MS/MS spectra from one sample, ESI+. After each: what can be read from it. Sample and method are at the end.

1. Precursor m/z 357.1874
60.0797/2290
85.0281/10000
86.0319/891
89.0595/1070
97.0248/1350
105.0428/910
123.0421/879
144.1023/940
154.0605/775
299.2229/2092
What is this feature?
Fragments with one fitting formula: 154.0605 C6H8N3O2+, 144.1023 C7H14NO2+, 89.0595 C4H9O2+, 85.0281 C4H5O2+. Often a marker: 85.0281 (the acylcarnitine marker); isomers are possible. Eluted at 55 s.

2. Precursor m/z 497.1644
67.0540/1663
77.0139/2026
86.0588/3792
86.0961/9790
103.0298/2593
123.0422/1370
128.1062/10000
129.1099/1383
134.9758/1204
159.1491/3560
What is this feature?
Fragments with one fitting formula: 86.0961 C5H12N+, 67.0540 C5H7+. Often a marker: 86.0961 (leucine or isoleucine immonium); isomers are possible. Eluted at 58 s.

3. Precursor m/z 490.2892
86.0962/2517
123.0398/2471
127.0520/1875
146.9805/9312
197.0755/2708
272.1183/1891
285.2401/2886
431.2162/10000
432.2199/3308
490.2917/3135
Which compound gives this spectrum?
C22H46NNaO7P+; most likely C22H46NO7P as [M+Na]+. No structure assigned. Eluted at 61 s.

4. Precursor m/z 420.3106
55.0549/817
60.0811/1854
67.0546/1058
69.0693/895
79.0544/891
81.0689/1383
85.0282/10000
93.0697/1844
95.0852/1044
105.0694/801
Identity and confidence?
A weak lead: CAR 18:4, C25H41NO4, [M+H]+. (p = 0.57). Eluted at 61 s.
Peak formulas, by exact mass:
  55.0549 C4H7+
  60.0811 C3H10N+
  67.0546 C5H7+
  69.0693 C5H9+
  79.0544 C6H7+
  81.0689 C6H9+
  85.0282 C4H5O2+
  93.0697 C7H9+
  95.0852 C7H11+
  105.0694 C8H9+

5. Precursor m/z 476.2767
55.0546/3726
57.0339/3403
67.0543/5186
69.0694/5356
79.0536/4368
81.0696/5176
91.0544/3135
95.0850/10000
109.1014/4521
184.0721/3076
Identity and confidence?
Candidate ion formulas, none certain: C23H43NO7P+, score 0.57; C21H44NNaO7P+, score 0.17. If right, neutral C23H42NO7P, [M+H]+. If C23H43NO7P+: fragments: 109.1014 C8H13+, 95.0850 C7H11+, 91.0544 C7H7+, 81.0696 C6H9+, 79.0536 C6H7+, 69.0694 C5H9+, 67.0543 C5H7+, 57.0339 C3H5O+, 55.0546 C4H7+. Eluted at 62 s.

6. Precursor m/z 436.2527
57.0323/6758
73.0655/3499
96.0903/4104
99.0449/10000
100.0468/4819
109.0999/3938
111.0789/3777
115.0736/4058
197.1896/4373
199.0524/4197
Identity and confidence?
Best ion formula, uncertain: C20H38NO9+. This scan alone may not settle the call. Eluted at 63 s.

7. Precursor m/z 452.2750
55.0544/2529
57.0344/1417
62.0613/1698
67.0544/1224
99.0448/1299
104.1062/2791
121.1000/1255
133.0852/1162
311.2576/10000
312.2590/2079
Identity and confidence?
Best ion formula, uncertain: C21H43NO7P+. (p = 0.58). Eluted at 82 s.
Peak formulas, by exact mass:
  55.0544 C4H7+
  57.0344 C3H5O+
  67.0544 C5H7+
  99.0448 C5H7O2+
  104.1062 C5H14NO+
  133.0852 C6H13O3+
  311.2576 C19H35O3+

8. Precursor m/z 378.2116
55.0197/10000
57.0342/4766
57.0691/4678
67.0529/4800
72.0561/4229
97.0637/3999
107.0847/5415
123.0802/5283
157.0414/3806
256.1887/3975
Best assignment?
Best ion formula, uncertain: C17H32NO8+. Eluted at 82 s.

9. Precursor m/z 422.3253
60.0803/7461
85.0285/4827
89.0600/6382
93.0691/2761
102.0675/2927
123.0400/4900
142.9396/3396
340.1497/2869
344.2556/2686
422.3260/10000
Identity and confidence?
Ion formula C25H44NO4+; adduct and structure open. This scan alone may not settle the call. (p = 0.96). Eluted at 89 s.
Peak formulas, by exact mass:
  60.0803 C3H10N+
  85.0285 C4H5O2+
  93.0691 C7H9+
  422.3260 precursor

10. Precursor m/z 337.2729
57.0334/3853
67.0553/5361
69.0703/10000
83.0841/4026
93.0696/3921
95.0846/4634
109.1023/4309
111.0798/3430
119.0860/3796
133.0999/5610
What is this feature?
Ion formula C21H37O3+; adduct and structure open. Eluted at 94 s.

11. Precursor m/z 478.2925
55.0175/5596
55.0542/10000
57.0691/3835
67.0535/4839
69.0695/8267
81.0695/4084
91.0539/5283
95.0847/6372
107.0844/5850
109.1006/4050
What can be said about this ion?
C23H45NO7P+; most likely C23H44NO7P as [M+H]+. No structure assigned. Class: Glycerophospholipids. (p = 0.83). Eluted at 115 s.
Peak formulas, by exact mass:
  55.0175 C3H3O+
  55.0542 C4H7+
  57.0691 C4H9+
  67.0535 C5H7+
  69.0695 C5H9+
  81.0695 C6H9+
  91.0539 C7H7+
  95.0847 C7H11+
  109.1006 C8H13+

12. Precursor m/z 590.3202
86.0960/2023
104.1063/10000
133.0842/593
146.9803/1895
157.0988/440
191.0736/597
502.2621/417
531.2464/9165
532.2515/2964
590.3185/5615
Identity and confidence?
A weak lead: LPC 22:6, C30H50NO7P, [M+Na]+. (p = 0.65). Eluted at 115 s.
Peak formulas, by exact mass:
  86.0960 C5H12N+
  104.1063 C5H14NO+
  531.2464 C27H41NaO7P+
  590.3185 precursor

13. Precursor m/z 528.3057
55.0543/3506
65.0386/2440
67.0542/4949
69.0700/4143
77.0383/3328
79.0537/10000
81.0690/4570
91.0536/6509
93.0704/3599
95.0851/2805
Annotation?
Probably LPE 22:5, C27H46NO7P, as [M+H]+. This scan alone may not settle the call. (p = 0.78). Eluted at 118 s.
Peak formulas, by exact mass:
  55.0543 C4H7+
  65.0386 C5H5+
  67.0542 C5H7+
  69.0700 C5H9+
  77.0383 C6H5+
  79.0537 C6H7+
  81.0690 C6H9+
  91.0536 C7H7+
  93.0704 C7H9+
  95.0851 C7H11+

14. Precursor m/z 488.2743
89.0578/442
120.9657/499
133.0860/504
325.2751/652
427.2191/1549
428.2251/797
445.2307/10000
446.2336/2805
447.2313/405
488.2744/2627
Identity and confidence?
Probably LPE 17:1, C22H44NO7P, as [M+Na]+. Another ion of the same compound would help confirm this. (p = 0.75). Eluted at 122 s.
Peak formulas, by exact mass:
  133.0860 C6H13O3+
  325.2751 C20H37O3+
  445.2307 C20H39NaO7P+
  488.2744 precursor

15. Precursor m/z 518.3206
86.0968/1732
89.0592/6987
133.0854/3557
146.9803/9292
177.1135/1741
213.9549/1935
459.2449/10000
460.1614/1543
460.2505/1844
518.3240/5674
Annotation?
Best ion formula, uncertain: C24H50NNaO7P+. Eluted at 127 s.

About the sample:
Organism: Tunicata
Acquired on: 6545 Q-TOF LC/MS
Preparation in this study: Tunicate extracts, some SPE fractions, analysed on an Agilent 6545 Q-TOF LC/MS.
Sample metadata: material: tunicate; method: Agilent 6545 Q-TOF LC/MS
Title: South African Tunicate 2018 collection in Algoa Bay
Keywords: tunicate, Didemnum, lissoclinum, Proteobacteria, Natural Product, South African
